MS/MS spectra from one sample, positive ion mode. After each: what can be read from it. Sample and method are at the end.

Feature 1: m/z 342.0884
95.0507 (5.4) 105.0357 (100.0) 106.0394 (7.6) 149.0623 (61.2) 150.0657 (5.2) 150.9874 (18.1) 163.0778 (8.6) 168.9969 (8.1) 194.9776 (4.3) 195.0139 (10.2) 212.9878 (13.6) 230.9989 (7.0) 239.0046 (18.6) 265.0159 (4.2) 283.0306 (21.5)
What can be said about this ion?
Tentative formulas, best first: C10H21N3O6PS+ (100% of fragment height); C11H21ClN3O5S+ (100% of fragment height). Observed at 361 s.

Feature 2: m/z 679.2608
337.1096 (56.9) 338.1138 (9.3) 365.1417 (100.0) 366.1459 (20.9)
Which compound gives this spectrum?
Tentative formulas, best first: C33H43O15+ (94% of fragment height). Observed at 366 s.

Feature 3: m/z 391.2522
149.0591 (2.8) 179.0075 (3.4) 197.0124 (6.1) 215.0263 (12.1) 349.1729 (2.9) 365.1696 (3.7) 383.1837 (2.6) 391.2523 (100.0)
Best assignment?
Best ion formula, uncertain: C23H35O5+. A better scan would help confirm this. Observed at 384 s.

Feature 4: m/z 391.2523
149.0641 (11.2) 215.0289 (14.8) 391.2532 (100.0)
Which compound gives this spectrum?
Best ion formula, uncertain: C23H35O5+. A better scan would help confirm this. Observed at 386 s.

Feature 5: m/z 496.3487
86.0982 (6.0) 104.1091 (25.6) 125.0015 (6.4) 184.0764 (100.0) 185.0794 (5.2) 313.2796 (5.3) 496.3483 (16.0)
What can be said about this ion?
Tentative formulas, best first: C24H50NO9+ (88% of fragment height). Under C24H50NO9+: main product ions: 184.0764 C12H10NO+, 104.1091 C5H14NO+, 86.0982 C5H12N+. Observed at 392 s.

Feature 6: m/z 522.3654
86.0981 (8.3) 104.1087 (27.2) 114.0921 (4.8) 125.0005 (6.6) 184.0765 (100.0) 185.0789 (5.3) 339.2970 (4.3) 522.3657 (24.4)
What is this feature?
Small ions: 104.1087 C5H14NO+, 86.0981 C5H12N+. Often a marker: 104.1087 (choline); isomers are possible. Observed at 402 s.

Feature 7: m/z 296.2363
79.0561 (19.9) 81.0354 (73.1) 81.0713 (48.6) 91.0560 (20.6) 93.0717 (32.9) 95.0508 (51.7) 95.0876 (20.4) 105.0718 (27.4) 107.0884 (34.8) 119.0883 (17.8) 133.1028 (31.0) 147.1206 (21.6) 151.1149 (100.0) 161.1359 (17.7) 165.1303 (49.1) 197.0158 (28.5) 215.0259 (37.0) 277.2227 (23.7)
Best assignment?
Small ions: 95.0876 C7H11+, 93.0717 C7H9+, 81.0713 C6H9+, 81.0354 C5H5O+, 79.0561 C6H7+. Observed at 409 s.

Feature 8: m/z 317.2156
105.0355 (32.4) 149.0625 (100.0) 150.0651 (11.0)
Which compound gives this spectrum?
Tentative formulas, best first: C17H33O3S+ (62% of fragment height). Observed at 413 s.

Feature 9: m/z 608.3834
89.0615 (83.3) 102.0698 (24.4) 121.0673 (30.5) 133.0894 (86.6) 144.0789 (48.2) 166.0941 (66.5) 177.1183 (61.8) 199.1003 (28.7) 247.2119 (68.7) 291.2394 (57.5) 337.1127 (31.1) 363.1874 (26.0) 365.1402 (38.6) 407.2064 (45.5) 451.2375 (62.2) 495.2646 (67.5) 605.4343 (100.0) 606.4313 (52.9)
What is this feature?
Best ion formula, uncertain: C26H58NO14+. A better scan would help confirm this. Observed at 414 s.

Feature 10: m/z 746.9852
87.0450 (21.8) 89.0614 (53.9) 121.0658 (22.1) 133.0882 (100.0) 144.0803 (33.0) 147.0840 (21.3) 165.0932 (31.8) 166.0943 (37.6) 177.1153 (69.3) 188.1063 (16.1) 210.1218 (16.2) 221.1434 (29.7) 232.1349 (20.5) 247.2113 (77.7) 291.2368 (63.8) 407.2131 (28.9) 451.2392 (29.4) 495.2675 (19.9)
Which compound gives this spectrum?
Small ions: 89.0614 C4H9O2+, 87.0450 C4H7O2+. Often a marker: 89.0614 (polyethylene glycol unit); isomers are possible. Observed at 417 s.

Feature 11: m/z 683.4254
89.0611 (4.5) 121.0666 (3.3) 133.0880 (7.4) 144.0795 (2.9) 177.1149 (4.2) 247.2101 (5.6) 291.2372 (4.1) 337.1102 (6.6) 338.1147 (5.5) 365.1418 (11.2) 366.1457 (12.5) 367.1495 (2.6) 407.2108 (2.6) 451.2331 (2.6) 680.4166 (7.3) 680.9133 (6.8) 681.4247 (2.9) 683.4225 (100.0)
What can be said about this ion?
Small ions: 89.0611 C4H9O2+. Often a marker: 89.0611 (polyethylene glycol unit); isomers are possible. Observed at 418 s.

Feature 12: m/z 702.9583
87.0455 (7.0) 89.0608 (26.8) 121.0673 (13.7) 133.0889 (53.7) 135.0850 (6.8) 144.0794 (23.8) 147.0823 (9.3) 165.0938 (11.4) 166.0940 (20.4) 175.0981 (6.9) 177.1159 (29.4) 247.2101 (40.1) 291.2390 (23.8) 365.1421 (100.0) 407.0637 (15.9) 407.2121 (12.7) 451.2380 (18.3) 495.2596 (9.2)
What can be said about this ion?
Small ions: 89.0608 C4H9O2+, 87.0455 C4H7O2+. Often a marker: 89.0608 (polyethylene glycol unit); isomers are possible. Observed at 419 s.

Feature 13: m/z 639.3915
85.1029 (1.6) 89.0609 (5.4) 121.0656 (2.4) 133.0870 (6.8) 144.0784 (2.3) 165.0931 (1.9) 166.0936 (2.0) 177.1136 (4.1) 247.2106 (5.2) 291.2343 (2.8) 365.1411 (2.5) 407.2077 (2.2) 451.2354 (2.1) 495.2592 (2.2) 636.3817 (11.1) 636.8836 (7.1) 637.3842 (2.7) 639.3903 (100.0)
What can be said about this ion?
Small ions: 89.0609 C4H9O2+, 85.1029 C6H13+. Often a marker: 89.0609 (polyethylene glycol unit); isomers are possible. Observed at 419 s.

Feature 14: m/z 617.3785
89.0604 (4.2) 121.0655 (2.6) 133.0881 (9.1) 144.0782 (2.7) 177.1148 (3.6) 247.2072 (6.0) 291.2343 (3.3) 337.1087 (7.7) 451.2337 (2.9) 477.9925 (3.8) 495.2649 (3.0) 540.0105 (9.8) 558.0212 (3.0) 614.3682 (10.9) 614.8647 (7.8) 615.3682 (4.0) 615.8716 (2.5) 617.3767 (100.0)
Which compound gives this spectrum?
Small ions: 89.0604 C4H9O2+. Often a marker: 89.0604 (polyethylene glycol unit); isomers are possible. Observed at 420 s.

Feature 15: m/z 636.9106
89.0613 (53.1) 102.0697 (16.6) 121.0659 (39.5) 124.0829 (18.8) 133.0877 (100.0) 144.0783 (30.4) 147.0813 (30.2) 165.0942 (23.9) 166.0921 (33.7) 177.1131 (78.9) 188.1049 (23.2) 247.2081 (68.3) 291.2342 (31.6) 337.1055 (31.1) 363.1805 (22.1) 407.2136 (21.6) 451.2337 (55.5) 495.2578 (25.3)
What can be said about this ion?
Small ions: 89.0613 C4H9O2+. Often a marker: 89.0613 (polyethylene glycol unit); isomers are possible. Observed at 420 s.

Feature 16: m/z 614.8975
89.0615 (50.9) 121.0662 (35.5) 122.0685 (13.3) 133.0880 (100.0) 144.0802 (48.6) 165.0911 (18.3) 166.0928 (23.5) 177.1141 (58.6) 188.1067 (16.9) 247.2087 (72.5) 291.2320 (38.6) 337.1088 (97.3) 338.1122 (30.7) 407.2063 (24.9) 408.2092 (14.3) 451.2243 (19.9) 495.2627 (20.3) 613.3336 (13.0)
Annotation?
Small ions: 89.0615 C4H9O2+. Often a marker: 89.0615 (polyethylene glycol unit); isomers are possible. Observed at 420 s.

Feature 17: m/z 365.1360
105.0334 (3.6)[C7H5O+] 243.1001 (11.5) 275.1549 (5.2) 293.1621 (3.8) 363.2488 (3.5) 365.1367 (100.0)[precursor]
What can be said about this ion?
Ion C20H22NaO5+, likely [M+Na]+ of C20H22O5; structure open. A better scan would help confirm this. Observed at 421 s.
Structure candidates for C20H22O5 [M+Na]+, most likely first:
  Di(propylene glycol) dibenzoate, CC(COCC(C)OC(=O)c1ccccc1)OC(=O)c1ccccc1, p=20%
  2-(2-benzoyloxypropoxy)propyl benzoate, CC(COC(=O)c1ccccc1)OCC(C)OC(=O)c1ccccc1, p=11%
  3-(3-benzoyloxypropoxy)propyl benzoate, O=C(OCCCOCCCOC(=O)c1ccccc1)c1ccccc1, p=8%
  other, p=61%

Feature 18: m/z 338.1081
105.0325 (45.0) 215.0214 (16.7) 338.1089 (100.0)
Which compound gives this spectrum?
[M+Na]+ of C18H18O5; best candidate, uncertain: Diethylene glycol dibenzoate, O=C(OCCOCCOC(=O)c1ccccc1)c1ccccc1. What was isolated is the M+1 isotope of that ion. Observed at 422 s.

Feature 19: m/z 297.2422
79.0540 (7.1)[C6H7+] 81.0713 (7.6)[C6H9+] 93.0690 (5.7)[C7H9+] 95.0859 (20.2)[C7H11+] 97.1011 (5.2)[C7H13+] 99.0801 (4.1)[C6H11O+] 107.0877 (7.7) 109.1015 (17.1)[C8H13+] 113.0593 (4.2)[C6H9O2+] 121.1021 (7.4)[C9H13+] 135.1161 (7.6)[C10H15+] 141.1264 (6.2)[C9H17O+] 169.1192 (8.9) 169.1560 (20.1) 183.1374 (100.0)[C11H19O2+] 184.1418 (10.0) 233.2219 (5.8) 251.2359 (16.3)[C17H31O+ (CH2O2 lost)]
What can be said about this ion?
Ion C18H33O3+, likely [M+H]+ of C18H32O3; structure open. Observed at 424 s.

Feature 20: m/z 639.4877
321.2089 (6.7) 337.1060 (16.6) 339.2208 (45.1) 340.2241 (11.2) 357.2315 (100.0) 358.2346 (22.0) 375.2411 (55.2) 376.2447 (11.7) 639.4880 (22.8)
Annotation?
Tentative formulas, best first: C37H67O8+ (90% of fragment height). Observed at 432 s.

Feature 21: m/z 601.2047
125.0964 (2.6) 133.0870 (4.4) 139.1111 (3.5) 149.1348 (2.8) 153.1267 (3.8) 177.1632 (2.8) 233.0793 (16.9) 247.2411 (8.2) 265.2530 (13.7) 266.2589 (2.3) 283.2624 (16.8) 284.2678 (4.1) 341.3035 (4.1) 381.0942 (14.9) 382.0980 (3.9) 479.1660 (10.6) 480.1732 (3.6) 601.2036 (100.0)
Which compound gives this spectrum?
Unknown. Observed at 433 s.

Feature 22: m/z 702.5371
71.0842 (12.7)[C5H11+] 85.1044 (10.3) 89.0602 (50.2)[C4H9O2+] 99.1185 (12.0)[C7H15+] 117.0907 (14.6)[C6H13O2+] 127.1476 (15.9)[C9H19+] 133.0856 (100.0)[C6H13O3+] 177.1120 (62.0)[C8H17O4+] 178.1169 (18.9) 221.1377 (20.7)[C10H21O5+] 315.2937 (15.3) 337.1061 (12.9) 365.1359 (54.5) 407.0558 (55.4) 409.0536 (15.8) 503.3115 (13.7)[C22H47O12+] 685.5074 (25.9)[C35H73O12+ (NH3 lost)] 702.5381 (40.1)[precursor]
What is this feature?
Best ion formula, uncertain: C35H76NO12+. Observed at 436 s.
Structure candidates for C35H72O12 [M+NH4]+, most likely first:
  CCCCCCCCCCCCCOCCOCCOCCOCCOCCOCCOCCOCCOCCOCCOCCO, p=34%
  CC(C)CCCCCCCCCCOCCOCCOCCOCCOCCOCCOCCOCCOCCOCCOCCO, p=4%
  other, p=62%

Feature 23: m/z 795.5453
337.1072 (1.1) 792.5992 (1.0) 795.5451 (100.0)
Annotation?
Best ion formula, uncertain: C39H80NaO14+. Another ion of the same compound would help confirm this. Observed at 438 s.

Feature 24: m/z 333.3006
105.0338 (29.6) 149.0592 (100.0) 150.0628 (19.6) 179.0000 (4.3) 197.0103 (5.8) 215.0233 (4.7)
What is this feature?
Composition C19H41O4+; not identified further. A better scan would help confirm this. Observed at 442 s.

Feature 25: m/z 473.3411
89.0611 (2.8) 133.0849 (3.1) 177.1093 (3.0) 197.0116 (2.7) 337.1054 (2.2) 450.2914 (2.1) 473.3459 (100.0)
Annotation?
Best ion formula, uncertain: C24H50NaO7+. A better scan would help confirm this. Observed at 443 s.

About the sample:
Organism or sample type: Homo sapiens
Instrument: maXis
Study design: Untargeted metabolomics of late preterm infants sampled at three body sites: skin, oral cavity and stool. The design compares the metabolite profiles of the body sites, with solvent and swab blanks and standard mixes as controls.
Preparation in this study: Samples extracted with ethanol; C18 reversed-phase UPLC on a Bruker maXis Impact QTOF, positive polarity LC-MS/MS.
Material: feces
Method: C18 RP-UPLC maXis Impact positive mode
Clinical group: healthy late preterm infant
Keywords: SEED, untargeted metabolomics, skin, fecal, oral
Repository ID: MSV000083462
